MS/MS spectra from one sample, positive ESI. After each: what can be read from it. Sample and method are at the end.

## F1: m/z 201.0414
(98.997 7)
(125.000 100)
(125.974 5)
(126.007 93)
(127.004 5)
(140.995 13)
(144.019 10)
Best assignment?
Probably not a sample metabolite as such: calcium adduct ion, CaC5H14O4Na+. Confidence 0.58. Retention 0.3 min.

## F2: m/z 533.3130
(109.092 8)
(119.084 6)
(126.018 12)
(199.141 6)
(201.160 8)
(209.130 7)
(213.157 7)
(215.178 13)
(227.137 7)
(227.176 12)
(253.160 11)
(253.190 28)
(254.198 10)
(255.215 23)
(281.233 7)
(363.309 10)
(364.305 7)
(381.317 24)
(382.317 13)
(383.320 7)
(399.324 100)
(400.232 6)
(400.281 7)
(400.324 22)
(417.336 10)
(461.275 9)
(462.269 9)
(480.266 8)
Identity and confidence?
Ion formula C27H49O8S+; adduct and structure open. Some main peaks are unassigned, so the spectrum may be mixed. Retention 4.8 min.

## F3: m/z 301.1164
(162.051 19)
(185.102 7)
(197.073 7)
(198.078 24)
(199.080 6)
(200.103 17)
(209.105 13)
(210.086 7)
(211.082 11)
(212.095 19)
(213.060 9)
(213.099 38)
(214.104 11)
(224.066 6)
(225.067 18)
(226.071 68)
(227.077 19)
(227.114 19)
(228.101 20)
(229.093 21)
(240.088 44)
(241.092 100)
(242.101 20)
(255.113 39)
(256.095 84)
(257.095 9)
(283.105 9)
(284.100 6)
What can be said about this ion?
C16H17N2O4+; most likely C16H16N2O4 as [M+H]+. No structure assigned. Confidence 0.71. Retention 3.3 min.
Annotated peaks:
- 283.105 C16H15N2O3+ (loss of H2O)
- 256.095 C15H14NO3+ (loss of CH3NO)
- 255.113 C15H15N2O2+ (loss of CH2O2)
- 228.101 C14H14NO2+ (loss of C2H3NO2)
- 225.067 C13H9N2O2+ (loss of C3H8O2)
Structure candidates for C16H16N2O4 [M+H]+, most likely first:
- C=CC1=C(C)C(=CC2=NC(=O)C(CCC(=O)O)=C2C)NC1=O: 14%
- CCc1cc(=O)n(C)c2c1C(=O)C1=C(NC(O)C=C1C)C2=O: 4%
- something else: 82%

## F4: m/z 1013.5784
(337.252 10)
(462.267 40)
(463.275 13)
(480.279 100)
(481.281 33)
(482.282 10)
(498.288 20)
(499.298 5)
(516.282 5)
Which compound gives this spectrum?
Ion formula probably C52H89N2O13S2+. This ion alone may not settle the call. Confidence 0.63. Retention 4.4 min.

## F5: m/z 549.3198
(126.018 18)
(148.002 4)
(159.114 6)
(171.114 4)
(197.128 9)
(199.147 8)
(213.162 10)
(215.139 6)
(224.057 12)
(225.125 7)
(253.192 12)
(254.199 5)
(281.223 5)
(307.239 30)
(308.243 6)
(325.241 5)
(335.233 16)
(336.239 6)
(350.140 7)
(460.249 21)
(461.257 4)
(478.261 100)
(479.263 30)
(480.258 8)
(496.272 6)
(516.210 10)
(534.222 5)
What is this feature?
Ion formula probably C26H49N2O8S+. Likely class: Steroids and steroid derivatives. Confidence 0.72. Retention 4.0 min.
Annotated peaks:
- 496.272 C26H42NO6S+ (loss of 2 H2O + NH3)
- 480.258 C22H42NO8S+ (loss of C4H7N)
- 478.261 C26H40NO5S+ (loss of H9NO3)
- 461.257 C23H41O7S+ (loss of C3H8N2O)
- 460.249 C26H38NO4S+ (loss of H11NO4)
- 253.192 C14H25N2O2+
- 224.057 C7H14NO5S+
- 215.139 C10H19N2O3+
- 213.162 C16H21+
- 199.147 C15H19+
- 197.128 C10H17N2O2+
- 126.018 C5H4NO3+
Structure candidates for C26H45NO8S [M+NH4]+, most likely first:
- CC(CC(O)C(=O)NCCS(=O)(=O)O)C1CCC2C3C(O)CC4CC(O)CCC4(C)C3CC(O)C12C: 11%
- CC(CC(O)C(=O)NCCS(=O)(=O)O)C1CC(O)C2C3C(O)CC4CC(O)CCC4(C)C3CCC12C: 3%
- something else: 86%

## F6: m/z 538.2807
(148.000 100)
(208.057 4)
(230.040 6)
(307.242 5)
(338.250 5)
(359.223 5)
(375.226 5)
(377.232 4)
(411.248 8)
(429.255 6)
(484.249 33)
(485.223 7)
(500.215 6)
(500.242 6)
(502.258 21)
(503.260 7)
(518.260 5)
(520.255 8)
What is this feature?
Likely Taurocholic acid, CC(CCC(=O)NCCS(=O)(=O)O)C1CCC2C3C(O)CC4CC(O)CCC4(C)C3CC(O)C12C or a close isomer (C26H45NO7S, [M+Na]+). Likely class: Steroids and steroid derivatives. Confidence 0.82. Retention 4.1 min.
Annotated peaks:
- 208.057 C8H11NNaO4+
- 148.000 C5H3NNaO3+
Structure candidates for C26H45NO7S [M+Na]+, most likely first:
- Taurocholic acid, CC(CCC(=O)NCCS(=O)(=O)O)C1CCC2C3C(O)CC4CC(O)CCC4(C)C3CC(O)C12C: 20%
- CC(CCC(=O)NCCS(=O)(=O)O)C1CCC2(O)C3C(O)CC4CC(O)CCC4(C)C3CCC12C: 5%
- CC(CCC(=O)NCCS(=O)(=O)O)C1CCC2C3C(O)CC4CC(O)CCC4(C)C3(O)CCC12C: 5%
- taurohyocholic acid, CC(CCC(=O)NCCS(=O)(=O)O)C1CCC2C3C(O)C(O)C4CC(O)CCC4(C)C3CCC12C: 4%
- something else: 66%

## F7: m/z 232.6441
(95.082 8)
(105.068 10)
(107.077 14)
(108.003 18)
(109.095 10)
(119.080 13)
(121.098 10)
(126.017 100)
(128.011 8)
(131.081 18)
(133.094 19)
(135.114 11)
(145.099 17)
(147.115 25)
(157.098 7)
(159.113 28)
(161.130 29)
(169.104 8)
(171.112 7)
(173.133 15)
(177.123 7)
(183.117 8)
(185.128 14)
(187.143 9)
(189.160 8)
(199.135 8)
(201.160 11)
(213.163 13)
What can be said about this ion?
No confident formula. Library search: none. Retention 4.6 min.

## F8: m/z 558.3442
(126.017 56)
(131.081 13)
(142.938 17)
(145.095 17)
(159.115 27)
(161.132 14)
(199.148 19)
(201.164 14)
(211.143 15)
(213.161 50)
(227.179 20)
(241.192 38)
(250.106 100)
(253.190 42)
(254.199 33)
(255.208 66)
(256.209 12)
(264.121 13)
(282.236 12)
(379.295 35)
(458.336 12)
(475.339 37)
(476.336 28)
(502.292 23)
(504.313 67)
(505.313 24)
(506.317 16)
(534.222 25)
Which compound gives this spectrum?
[M+H]+ of C29H51NO7S; a weak lead is CC(CCCC(C)C1CCC2C3C(O)CC4CC(O)CCC4(C)C3CC(O)C12C)C(=O)NCCS(=O)(=O)O or something close to it. Likely class: Steroids and steroid derivatives. Confidence 0.51. Retention 4.8 min.
Annotated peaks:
- 504.313 C29H46NO4S+ (loss of 3 H2O)
- 475.339 C29H47O5+ (loss of H5NO2S)
- 255.208 C19H27+
- 250.106 C13H16NO4+
- 227.179 C17H23+
- 201.164 C15H21+
- 199.148 C15H19+
- 161.132 C12H17+
Structure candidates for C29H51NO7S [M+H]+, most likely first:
- CC(CCCC(C)C1CCC2C3C(O)CC4CC(O)CCC4(C)C3CC(O)C12C)C(=O)NCCS(=O)(=O)O: 26%
- CC(CCCC(C)C1C(O)CC2C3C(O)CC4CC(O)CCC4(C)C3CCC21C)C(=O)NCCS(=O)(=O)O (in silico): 6%
- CC(CCCC(C)C1CCC2C3C(O)CC4CC(O)CC(O)C4(C)C3CCC12C)C(=O)NCCS(=O)(=O)O: 5%
- something else: 63%

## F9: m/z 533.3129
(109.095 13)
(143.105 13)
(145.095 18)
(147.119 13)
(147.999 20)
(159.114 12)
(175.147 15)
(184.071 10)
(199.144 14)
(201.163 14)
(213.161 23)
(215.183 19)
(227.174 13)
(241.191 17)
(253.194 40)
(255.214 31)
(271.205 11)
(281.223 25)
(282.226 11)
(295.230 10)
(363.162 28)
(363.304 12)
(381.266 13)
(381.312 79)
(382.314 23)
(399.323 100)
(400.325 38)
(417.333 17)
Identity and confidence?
Ion formula C27H49O8S+; adduct and structure open. A better scan would help confirm this. Some main peaks are unassigned, so the spectrum may be mixed. Retention 4.8 min.

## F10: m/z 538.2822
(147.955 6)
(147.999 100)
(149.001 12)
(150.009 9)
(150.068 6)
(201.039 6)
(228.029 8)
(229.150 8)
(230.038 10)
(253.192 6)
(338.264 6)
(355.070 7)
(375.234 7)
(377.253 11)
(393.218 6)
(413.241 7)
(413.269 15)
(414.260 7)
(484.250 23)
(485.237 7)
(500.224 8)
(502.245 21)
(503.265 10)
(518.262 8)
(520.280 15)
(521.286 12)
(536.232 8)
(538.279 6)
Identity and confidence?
Ion formula probably C26H45NNaO7S+. Likely class: Steroids and steroid derivatives. Confidence 0.76. Retention 3.8 min.
Annotated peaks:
- 538.279 C26H45NNaO7S+ precursor
- 338.264 C18H37NNaO3+
- 201.039 C8H9O6+
- 147.999 C5H3NNaO3+

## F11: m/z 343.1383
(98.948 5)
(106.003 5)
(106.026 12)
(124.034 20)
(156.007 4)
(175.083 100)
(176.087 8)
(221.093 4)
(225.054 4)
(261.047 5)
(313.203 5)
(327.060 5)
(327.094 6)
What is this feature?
[M+H]+ of C17H18N4O4; best candidate, uncertain: 2,5-bis(pyridine-3-carbonylamino)pentanoic acid, O=C(NCCCC(NC(=O)c1cccnc1)C(=O)O)c1cccnc1. A better scan would help confirm this. Confidence 0.64. Retention 2.7 min.
Annotated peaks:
- 225.054 C14H9O3+ (loss of C3H10N4O)
- 221.093 C11H13N2O3+ (loss of C6H6N2O)
- 175.083 C5H11N4O3+ (loss of C12H8O)
- 106.003 C4N3O+
Structure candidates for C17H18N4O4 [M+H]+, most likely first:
- 2,5-bis(pyridine-3-carbonylamino)pentanoic acid, O=C(NCCCC(NC(=O)c1cccnc1)C(=O)O)c1cccnc1: 64%
- something else: 36%

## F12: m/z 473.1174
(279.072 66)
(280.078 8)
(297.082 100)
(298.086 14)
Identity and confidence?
C20H20F3N2O8+; most likely C20H19F3N2O8 as [M+H]+. No structure assigned. Confidence 0.73. Retention 4.4 min.

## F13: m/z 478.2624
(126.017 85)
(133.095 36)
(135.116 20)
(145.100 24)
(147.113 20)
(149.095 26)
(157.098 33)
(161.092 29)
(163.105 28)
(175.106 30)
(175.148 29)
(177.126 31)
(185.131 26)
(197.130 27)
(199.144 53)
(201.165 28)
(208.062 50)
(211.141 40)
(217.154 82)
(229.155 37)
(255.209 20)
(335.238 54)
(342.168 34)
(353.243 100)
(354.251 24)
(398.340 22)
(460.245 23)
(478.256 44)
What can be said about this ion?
Ion formula probably C26H40NO5S+. A better scan would help confirm this. Some main peaks are unassigned, so the spectrum may be mixed. Retention 4.8 min.

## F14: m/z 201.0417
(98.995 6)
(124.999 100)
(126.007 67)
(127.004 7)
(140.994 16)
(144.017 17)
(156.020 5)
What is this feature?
Probably not a sample metabolite as such: calcium adduct ion, CaC5H14O4Na+. Confidence 0.58. Retention 0.4 min.

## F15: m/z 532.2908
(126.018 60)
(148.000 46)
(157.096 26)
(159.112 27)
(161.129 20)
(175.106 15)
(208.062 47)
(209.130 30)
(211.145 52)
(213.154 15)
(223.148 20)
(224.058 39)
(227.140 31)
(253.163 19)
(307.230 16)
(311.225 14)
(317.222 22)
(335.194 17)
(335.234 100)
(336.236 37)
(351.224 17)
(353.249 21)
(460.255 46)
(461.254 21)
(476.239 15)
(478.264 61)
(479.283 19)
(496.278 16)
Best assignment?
C26H46NO8S+; most likely C26H45NO8S as [M+H]+. No structure assigned. Likely class: Steroids and steroid derivatives. Confidence 0.82. Retention 3.8 min.
Annotated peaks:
- 478.264 C26H40NO5S+ (loss of 3 H2O)
- 461.254 C23H41O7S+ (loss of C3H5NO)
- 460.255 C26H38NO4S+ (loss of H8O4)
- 335.234 C24H31O+ (loss of C2H15NO7S)
- 307.230 C16H35O3S+
- 224.058 C7H14NO5S+
- 223.148 C17H19+
- 126.018 C5H4NO3+

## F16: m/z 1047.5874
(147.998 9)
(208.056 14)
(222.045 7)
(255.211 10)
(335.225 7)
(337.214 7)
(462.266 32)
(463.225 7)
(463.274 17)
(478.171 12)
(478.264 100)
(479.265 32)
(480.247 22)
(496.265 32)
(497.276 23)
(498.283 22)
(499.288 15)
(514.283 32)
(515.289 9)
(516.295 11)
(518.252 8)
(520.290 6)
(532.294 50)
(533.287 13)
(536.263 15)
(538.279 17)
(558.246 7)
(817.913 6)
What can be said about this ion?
Ion formula probably C56H91N2O12S2+. This ion alone may not settle the call. Confidence 0.66. Retention 4.1 min.
Annotated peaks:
- 335.225 C17H35O4S+
- 255.211 C19H27+

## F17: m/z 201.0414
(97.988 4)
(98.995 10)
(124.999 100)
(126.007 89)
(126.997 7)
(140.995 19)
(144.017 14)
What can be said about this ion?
Probably not a sample metabolite as such: calcium adduct ion, CaC5H14O4Na+. Confidence 0.58. Retention 0.4 min.

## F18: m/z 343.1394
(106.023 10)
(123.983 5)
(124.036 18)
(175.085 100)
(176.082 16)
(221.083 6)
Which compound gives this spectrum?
[M+H]+ of C17H18N4O4; best candidate, uncertain: 2,5-bis(pyridine-3-carbonylamino)pentanoic acid, O=C(NCCCC(NC(=O)c1cccnc1)C(=O)O)c1cccnc1. A better scan would help confirm this. Confidence 0.64. Retention 2.7 min.
Annotated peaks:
- 221.083 C13H9N4+ (loss of C4H10O4)
- 176.082 C9H10N3O+ (loss of C8H9NO3)
- 175.085 C10H11N2O+ (loss of C7H8N2O3)
Structure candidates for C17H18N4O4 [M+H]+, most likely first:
- 2,5-bis(pyridine-3-carbonylamino)pentanoic acid, O=C(NCCCC(NC(=O)c1cccnc1)C(=O)O)c1cccnc1: 64%
- something else: 36%

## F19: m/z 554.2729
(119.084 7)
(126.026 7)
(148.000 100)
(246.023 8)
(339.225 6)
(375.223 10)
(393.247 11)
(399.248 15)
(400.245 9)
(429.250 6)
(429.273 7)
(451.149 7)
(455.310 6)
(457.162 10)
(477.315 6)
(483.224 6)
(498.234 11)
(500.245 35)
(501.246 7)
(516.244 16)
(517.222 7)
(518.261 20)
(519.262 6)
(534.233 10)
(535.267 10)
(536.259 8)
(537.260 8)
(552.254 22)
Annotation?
Ion formula probably C26H45NNaO8S+. Likely class: Steroids and steroid derivatives. Confidence 0.62. Retention 3.9 min.
Annotated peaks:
- 399.248 C23H36NaO4+ (loss of C3H9NO4S)
- 148.000 C5H3NNaO3+

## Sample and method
Source given for the study: animalia
Instrument: maXis
Preparation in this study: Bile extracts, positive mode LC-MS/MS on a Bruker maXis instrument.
Method: positive mode LC-MS/MS, maXis
Material: bile
Dataset: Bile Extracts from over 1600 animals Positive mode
